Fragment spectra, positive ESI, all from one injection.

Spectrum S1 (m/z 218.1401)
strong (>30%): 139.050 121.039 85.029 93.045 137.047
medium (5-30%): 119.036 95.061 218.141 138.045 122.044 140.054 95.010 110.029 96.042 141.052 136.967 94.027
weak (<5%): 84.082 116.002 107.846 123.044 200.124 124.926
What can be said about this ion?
Best ion formula, uncertain: C10H20NO4+. Much of the strong signal is not assigned to this ion. Eluted at 0.6 min.

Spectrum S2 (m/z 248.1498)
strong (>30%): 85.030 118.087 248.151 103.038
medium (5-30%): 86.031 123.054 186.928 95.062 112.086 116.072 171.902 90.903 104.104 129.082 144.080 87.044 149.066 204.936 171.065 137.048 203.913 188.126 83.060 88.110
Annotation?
A weak lead: CAR 4:0;O, C11H21NO5, [M+H]+. Eluted at 0.5 min.
Fragment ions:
- 248.151: C11H22NO5+ (precursor)
- 171.065: C8H11O4+ (loss of C3H11NO)
- 144.080: C10H10N+
- 118.087: C5H12NO2+
- 116.072: C5H10NO2+
- 103.038: C4H7O3+
- 87.044: C4H7O2+
- 85.030: C4H5O2+

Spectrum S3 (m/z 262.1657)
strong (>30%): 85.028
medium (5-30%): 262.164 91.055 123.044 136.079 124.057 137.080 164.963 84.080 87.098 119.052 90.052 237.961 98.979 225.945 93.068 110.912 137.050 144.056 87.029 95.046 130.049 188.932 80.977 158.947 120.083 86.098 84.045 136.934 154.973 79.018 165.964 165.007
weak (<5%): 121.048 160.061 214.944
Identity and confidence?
Low-mass fragments fit 86.098 C5H12N+, 84.080 C5H10N+, 84.045 C4H6NO+. Candidate ion formulas, none certain: C12H24NO5+ (48% of fragment height). Eluted at 0.7 min.

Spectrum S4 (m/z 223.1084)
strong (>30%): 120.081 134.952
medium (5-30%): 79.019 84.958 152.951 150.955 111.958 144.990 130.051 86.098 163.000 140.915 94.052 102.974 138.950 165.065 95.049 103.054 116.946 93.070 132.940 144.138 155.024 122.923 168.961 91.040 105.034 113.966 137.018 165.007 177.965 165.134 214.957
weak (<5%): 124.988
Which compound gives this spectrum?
Best ion formula, uncertain: C11H15N2O3+. Much of the strong signal is not assigned to this ion. Eluted at 1.3 min.

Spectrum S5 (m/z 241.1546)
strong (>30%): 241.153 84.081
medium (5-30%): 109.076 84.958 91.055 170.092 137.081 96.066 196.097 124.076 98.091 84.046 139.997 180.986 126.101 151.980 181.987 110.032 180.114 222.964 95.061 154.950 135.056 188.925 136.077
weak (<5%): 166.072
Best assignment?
Precursor loses C2H7N to 196.097. Low-mass fragments fit 95.061 C5H7N2+, 84.081 C5H10N+, 84.046 C4H6NO+. Commonly read as 84.081 (lysine or pipecolate immonium), 84.046 (glutamate or glutamine fragment), though other structures fit. Eluted at 0.6 min.

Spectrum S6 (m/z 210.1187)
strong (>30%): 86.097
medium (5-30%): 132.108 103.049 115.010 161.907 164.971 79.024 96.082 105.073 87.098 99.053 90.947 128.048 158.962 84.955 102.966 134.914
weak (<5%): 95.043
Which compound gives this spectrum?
Low-mass fragments fit 103.049 C3H7N2O2+, 86.097 C5H12N+. Commonly read as 86.097 (leucine or isoleucine immonium), though other structures fit. Eluted at 1.2 min.

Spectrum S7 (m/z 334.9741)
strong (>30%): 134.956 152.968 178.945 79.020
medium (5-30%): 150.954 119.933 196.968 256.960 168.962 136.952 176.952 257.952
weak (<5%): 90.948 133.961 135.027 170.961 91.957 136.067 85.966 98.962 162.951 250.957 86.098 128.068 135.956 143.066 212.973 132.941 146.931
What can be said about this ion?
Likely inorganic or metal-containing ion. Eluted at 1.6 min.

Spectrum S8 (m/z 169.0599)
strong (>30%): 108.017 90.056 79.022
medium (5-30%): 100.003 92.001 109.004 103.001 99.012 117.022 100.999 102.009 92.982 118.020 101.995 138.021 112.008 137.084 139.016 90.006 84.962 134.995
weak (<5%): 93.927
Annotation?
[M+Na]+ of C5H10N2O3; best candidate, uncertain: Glutamine, NC(=O)CCC(N)C(=O)O. Another ion of the same compound would help confirm this. Eluted at 0.5 min.
Fragment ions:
- 100.003: C3H2NO3+ (loss of C2H8NNa)
- 90.056: C3H8NO2+ (loss of C2H2NNaO)

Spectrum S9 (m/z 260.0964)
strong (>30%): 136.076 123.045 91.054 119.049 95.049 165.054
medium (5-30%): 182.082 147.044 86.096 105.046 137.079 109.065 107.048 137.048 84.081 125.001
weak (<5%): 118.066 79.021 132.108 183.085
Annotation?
Low-mass fragments fit 86.096 C5H12N+, 84.081 C5H10N+. Candidate ion formulas, none certain: C11H18NO4S+ (88% of fragment height). Eluted at 0.5 min.

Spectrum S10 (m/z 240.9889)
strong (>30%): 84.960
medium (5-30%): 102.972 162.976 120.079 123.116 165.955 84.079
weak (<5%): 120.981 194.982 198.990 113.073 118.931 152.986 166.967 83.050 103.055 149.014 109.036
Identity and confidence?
Likely inorganic or metal-containing ion. Eluted at 1.8 min.

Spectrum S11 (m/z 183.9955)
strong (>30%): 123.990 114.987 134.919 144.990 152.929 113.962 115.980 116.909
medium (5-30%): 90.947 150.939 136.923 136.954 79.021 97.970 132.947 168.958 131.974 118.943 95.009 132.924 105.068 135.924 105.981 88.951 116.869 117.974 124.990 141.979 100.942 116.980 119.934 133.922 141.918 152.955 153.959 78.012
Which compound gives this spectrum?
Likely inorganic or metal-containing ion. This scan alone may not settle the call. Eluted at 1.6 min.

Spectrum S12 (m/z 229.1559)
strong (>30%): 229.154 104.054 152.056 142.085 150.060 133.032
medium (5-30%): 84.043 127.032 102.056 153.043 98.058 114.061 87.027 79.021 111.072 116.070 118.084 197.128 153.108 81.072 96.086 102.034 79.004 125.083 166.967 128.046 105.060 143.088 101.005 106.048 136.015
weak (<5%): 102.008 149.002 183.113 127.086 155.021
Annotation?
Precursor loses CH4O to 197.128. Low-mass fragments fit 116.070 C5H10NO2+, 102.056 C4H8NO2+. Eluted at 0.4 min.

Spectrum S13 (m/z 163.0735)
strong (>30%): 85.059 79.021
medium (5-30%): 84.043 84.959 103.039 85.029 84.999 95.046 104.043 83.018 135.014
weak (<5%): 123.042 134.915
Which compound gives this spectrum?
Low-mass fragments fit 85.029 C4H5O2+. Eluted at 0.6 min.

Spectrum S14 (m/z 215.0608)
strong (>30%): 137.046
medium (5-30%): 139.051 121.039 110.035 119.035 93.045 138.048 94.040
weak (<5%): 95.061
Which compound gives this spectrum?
Candidate ion formulas, none certain: C7H11N4O2S+ (94% of fragment height). Eluted at 0.4 min.

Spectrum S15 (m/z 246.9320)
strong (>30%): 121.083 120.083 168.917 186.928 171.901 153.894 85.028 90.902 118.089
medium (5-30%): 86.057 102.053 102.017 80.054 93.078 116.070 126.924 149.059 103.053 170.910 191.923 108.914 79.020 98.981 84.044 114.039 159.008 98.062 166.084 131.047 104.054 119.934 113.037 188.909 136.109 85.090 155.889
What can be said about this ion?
Precursor loses C2H5NO2 to 171.901. Eluted at 0.7 min.

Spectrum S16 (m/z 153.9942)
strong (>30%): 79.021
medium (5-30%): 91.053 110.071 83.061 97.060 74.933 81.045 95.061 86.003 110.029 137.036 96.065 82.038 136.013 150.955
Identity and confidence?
No confident match or formula. Eluted at 1.0 min.

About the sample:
Mass spectrometer: maXis
Preparation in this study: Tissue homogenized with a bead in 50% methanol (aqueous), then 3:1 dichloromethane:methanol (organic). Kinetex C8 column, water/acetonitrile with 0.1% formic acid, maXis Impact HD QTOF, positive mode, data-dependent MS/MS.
Run details: method: aqueous extract; run type: pooled QC
Data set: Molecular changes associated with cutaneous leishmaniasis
